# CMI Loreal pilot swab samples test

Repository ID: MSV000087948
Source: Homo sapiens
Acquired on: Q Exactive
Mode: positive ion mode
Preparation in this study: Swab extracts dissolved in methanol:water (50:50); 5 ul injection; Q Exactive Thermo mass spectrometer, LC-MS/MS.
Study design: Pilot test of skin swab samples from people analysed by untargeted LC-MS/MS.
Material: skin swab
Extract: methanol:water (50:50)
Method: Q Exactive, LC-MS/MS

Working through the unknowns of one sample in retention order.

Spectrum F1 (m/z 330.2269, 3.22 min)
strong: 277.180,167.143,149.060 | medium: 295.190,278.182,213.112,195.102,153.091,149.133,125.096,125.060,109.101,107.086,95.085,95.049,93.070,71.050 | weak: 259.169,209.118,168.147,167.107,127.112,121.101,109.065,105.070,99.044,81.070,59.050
Ion C17H32NO5+, likely [M+NH4]+ of C17H28O5; structure open.
Peaks:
  295.190 = C17H27O4+ loss of H2O + NH3
  277.180 = C17H25O3+ loss of 2 H2O + NH3
  259.169 = C17H23O2+ loss of H9NO3
  213.112 = C11H17O4+
  167.143 = C11H19O+
  167.107 = C10H15O2+
  153.091 = C9H13O2+
  149.133 = C11H17+
  149.060 = C9H9O2+
  127.112 = C8H15O+
  125.096 = C8H13O+
  125.060 = C7H9O2+
  121.101 = C9H13+
  109.101 = C8H13+
  109.065 = C7H9O+
  107.086 = C8H11+
  105.070 = C8H9+
  99.044 = C5H7O2+
  95.085 = C7H11+
  95.049 = C6H7O+
  93.070 = C7H9+
  81.070 = C6H9+
  71.050 = C4H7O+
  59.050 = C3H7O+

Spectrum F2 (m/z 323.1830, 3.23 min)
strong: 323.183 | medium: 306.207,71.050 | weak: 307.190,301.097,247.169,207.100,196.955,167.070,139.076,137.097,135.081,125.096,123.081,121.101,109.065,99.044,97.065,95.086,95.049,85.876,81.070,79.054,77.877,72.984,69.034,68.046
Small ions: 139.076 C8H11O2+, 137.097 C9H13O+, 125.096 C8H13O+, 123.081 C8H11O+, 121.101 C9H13+, 109.065 C7H9O+, 99.044 C5H7O2+, 97.065 C6H9O+, 95.086 C7H11+, 95.049 C6H7O+, 81.070 C6H9+, 79.054 C6H7+, 71.050 C4H7O+, 69.034 C4H5O+. Formula: undetermined. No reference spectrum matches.

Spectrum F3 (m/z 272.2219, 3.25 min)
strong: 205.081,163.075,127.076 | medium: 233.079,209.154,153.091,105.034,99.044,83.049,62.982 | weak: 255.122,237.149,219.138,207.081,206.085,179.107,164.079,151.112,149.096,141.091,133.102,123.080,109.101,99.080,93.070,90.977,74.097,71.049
Best ion formula, uncertain: C15H30NO3+. Some main peaks are unassigned, so the spectrum may be mixed.

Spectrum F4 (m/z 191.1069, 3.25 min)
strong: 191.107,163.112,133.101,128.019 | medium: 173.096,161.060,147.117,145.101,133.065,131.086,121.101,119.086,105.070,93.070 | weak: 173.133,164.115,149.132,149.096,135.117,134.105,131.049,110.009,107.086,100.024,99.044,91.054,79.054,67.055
Ion formula C12H15O2+; adduct and structure open.
Peaks:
  191.107 = C12H15O2+ precursor
  173.096 = C12H13O+ loss of H2O
  163.112 = C11H15O+ loss of CO
  161.060 = C10H9O2+ loss of C2H6
  149.096 = C10H13O+ loss of C2H2O
  147.117 = C11H15+ loss of CO2
  145.101 = C11H13+ loss of CH2O2
  135.117 = C10H15+ loss of C2O2
  133.101 = C10H13+ loss of C2H2O2
  133.065 = C9H9O+ loss of C3H6O
  131.086 = C10H11+ loss of C2H4O2
  131.049 = C9H7O+ loss of C3H8O
  121.101 = C9H13+ loss of C3H2O2
  119.086 = C9H11+ loss of C3H4O2
  107.086 = C8H11+ loss of C4H4O2
  105.070 = C8H9+ loss of C4H6O2
  99.044 = C5H7O2+ loss of C7H8
  93.070 = C7H9+ loss of C5H6O2
  91.054 = C7H7+
  79.054 = C6H7+
  67.055 = C5H7+

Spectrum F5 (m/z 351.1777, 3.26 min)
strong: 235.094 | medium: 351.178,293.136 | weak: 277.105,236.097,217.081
Ion C17H28NaO6+, likely [M+Na]+ of C17H28O6; structure open.
Peaks:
  351.178 = C17H28NaO6+ precursor
  293.136 = C14H22NaO5+ loss of C3H6O
  277.105 = C13H18NaO5+ loss of C4H10O
  235.094 = C11H16NaO4+

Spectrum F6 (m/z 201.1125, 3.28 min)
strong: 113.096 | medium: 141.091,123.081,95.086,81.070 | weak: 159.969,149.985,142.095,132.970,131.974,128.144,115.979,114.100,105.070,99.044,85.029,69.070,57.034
Ion C10H17O4+, likely [M+H]+ of C10H16O4; structure open.
Peaks:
  141.091 = C8H13O2+ loss of C2H4O2
  123.081 = C8H11O+ loss of C2H6O3
  113.096 = C7H13O+ loss of C3H4O3
  99.044 = C5H7O2+
  95.086 = C7H11+
  85.029 = C4H5O2+
  81.070 = C6H9+
  57.034 = C3H5O+

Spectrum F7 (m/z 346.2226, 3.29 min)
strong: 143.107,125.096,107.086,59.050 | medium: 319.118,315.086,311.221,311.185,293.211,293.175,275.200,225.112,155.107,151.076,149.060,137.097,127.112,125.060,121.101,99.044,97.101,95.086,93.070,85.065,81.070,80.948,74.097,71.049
Best ion formula, uncertain: C17H32NO6+.
Peaks:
  311.185 = C17H27O5+ loss of H2O + NH3
  293.175 = C17H25O4+ loss of 2 H2O + NH3
  155.107 = C9H15O2+
  151.076 = C9H11O2+
  149.060 = C9H9O2+
  143.107 = C8H15O2+
  137.097 = C9H13O+
  127.112 = C8H15O+
  125.096 = C8H13O+
  125.060 = C7H9O2+
  121.101 = C9H13+
  107.086 = C8H11+
  99.044 = C5H7O2+
  97.101 = C7H13+
  95.086 = C7H11+
  93.070 = C7H9+
  85.065 = C5H9O+
  81.070 = C6H9+
  71.049 = C4H7O+
  59.050 = C3H7O+

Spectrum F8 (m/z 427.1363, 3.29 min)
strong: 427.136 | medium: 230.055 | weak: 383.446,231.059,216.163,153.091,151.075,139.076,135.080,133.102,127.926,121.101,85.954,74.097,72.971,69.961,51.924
Ion C21H24NaO8+, likely [M+Na]+ of C21H24O8; structure open.
Peaks:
  427.136 = C21H24NaO8+ precursor
  230.055 = C11H11NaO4+•
  153.091 = C9H13O2+
  151.075 = C9H11O2+
  139.076 = C8H11O2+
  135.080 = C9H11O+
  133.102 = C10H13+
  121.101 = C9H13+
Chance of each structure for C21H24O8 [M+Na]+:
  armaosigenin, COc1cc(C(O)C(CO)Oc2c(OC)cc(C=CC=O)cc2OC)ccc1O 0.14
  COC(=O)C=Cc1ccc(OC(CO)C(O)c2ccc(O)c(OC)c2)c(OC)c1 0.03
  something else 0.83
